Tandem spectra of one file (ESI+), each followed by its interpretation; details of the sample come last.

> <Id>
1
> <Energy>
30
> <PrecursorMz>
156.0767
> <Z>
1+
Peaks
53.0395(3)
72.0815(3)
74.0066(8)
85.0766(3)
95.0496(3)
95.0608(6) (C5H7N2+ (CH3NO2 lost))
105.0450(2)
110.0715(100) (C5H8N3+ (CH2O2 lost))
111.0748(6)
113.1075(3)
141.0004(6)
156.0766(38) (C6H10N3O2+ (precursor))
END
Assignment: [M+H]+ of C6H9N3O2; a weak lead is histidine, NC(Cc1c[nH]cn1)C(=O)O or something close to it. Class: Carboxylic acids and derivatives. It comes off at 661 s.
Structure candidates for C6H9N3O2 [M+H]+, most likely first: histidine, NC(Cc1c[nH]cn1)C(=O)O (45%) | none of these (55%)

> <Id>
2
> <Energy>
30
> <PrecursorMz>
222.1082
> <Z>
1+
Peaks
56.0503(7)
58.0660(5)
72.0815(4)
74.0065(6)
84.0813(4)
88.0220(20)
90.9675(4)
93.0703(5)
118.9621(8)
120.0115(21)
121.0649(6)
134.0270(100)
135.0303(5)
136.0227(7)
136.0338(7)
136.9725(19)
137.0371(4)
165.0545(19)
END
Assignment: Small ions: 58.0660 C3H8N+, 56.0503 C3H6N+. The spectrum may be mixed. It comes off at 659 s.

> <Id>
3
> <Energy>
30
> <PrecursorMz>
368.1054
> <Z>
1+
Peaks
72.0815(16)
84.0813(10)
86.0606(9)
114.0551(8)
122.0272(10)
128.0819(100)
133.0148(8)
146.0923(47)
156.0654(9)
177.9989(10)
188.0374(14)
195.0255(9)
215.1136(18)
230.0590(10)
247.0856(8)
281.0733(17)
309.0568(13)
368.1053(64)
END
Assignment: Small ions: 146.0923 C5H12N3O2+, 128.0819 C5H10N3O+, 114.0551 C5H8NO2+, 86.0606 C4H8NO+, 84.0813 C5H10N+, 72.0815 C4H10N+. Formula candidates: C11H22N5O5S2+ (100% of fragment height). It comes off at 653 s.

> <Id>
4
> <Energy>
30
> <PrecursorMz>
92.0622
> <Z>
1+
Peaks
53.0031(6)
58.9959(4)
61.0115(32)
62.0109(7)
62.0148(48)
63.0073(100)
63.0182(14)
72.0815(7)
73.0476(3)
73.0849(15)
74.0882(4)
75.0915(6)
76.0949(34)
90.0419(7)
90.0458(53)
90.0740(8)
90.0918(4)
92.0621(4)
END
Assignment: No confident match or formula. It comes off at 661 s.

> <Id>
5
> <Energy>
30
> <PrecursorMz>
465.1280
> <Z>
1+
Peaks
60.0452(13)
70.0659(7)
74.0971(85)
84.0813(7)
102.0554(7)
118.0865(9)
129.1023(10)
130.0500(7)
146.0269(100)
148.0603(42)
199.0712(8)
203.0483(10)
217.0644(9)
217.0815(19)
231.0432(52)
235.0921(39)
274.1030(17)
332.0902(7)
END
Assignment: Small ions: 130.0500 C5H8NO3+, 118.0865 C5H12NO2+, 102.0554 C4H8NO2+, 84.0813 C5H10N+, 74.0971 C4H12N+, 70.0659 C4H8N+, 60.0452 C2H6NO+. Formula candidates: C16H25N4O10S+ (100% of fragment height). It comes off at 664 s.

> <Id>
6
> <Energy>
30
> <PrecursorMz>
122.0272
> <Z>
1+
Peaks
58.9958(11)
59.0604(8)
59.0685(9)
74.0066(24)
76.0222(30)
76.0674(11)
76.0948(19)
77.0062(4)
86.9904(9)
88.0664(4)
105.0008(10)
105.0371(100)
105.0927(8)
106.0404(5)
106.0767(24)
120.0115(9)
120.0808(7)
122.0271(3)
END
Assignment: Ion formula probably C3H8NO2S+. May be an in-source fragment. Some main peaks are unassigned, so the spectrum may be mixed. The spectrum may be mixed. It comes off at 662 s.

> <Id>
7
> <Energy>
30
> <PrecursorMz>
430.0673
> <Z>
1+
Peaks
70.0659(100) (C4H8N+)
72.0815(27) (C4H10N+)
84.0449(15) (C4H6NO+)
84.0814(51) (C5H10N+)
102.0553(15) (C4H8NO2+)
116.0708(16) (C5H10NO2+)
118.0863(19) (C5H12NO2+)
122.0273(19) (C3H8NO2S+)
129.1023(63) (C6H13N2O+)
132.0114(28) (C4H6NO2S+)
146.0270(29) (C5H8NO2S+)
148.0337(15) (C9H8S+•)
148.0604(15) (C5H10NO4+)
152.0455(62) (C6H6N3O2+)
213.0869(27) (C9H13N2O4+)
245.0768(22)
298.1505(20)
329.1564(37)
END
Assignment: Likely formula C14H21N3O8S ([M+K]+, ion C14H21KN3O8S+). Another ion of the same compound would help confirm this. It comes off at 650 s.

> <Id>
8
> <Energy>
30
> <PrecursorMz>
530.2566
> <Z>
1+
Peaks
72.0815(23) (C4H10N+)
84.0813(45) (C5H10N+)
129.1024(36) (C6H13N2O+)
209.0919(45) (C10H13N2O3+)
217.0640(26)
226.1184(75) (C10H16N3O3+)
230.1133(34) (C9H16N3O4+)
231.0971(27) (C9H15N2O5+)
283.1397(45)
300.1661(55)
331.1608(56) (C13H23N4O6+ (C8H13N3O3 lost))
337.1498(81)
349.1505(63)
366.1770(62)
394.1716(44) (C17H24N5O6+ (C4H12N2O3 lost))
400.1943(29) (C15H26N7O6+ (C6H10O3 lost))
411.1985(57) (C17H27N6O6+ (C4H9NO3 lost))
530.2550(100) (C21H36N7O9+ (precursor))
END
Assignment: Ion formula probably C21H36N7O9+. This spectrum alone may not be enough to confirm it. It comes off at 667 s.

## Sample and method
Species: Mus musculus gut microbiota
Acquired on: Thermo Q Exactive Orbitrap
Material: culture medium of fecal microbiota
Method: HILIC positive mode
Dose: 4 g/L
Time: 24 h
Treatment: 13C-inulin
Sample: matrix: Media
Project: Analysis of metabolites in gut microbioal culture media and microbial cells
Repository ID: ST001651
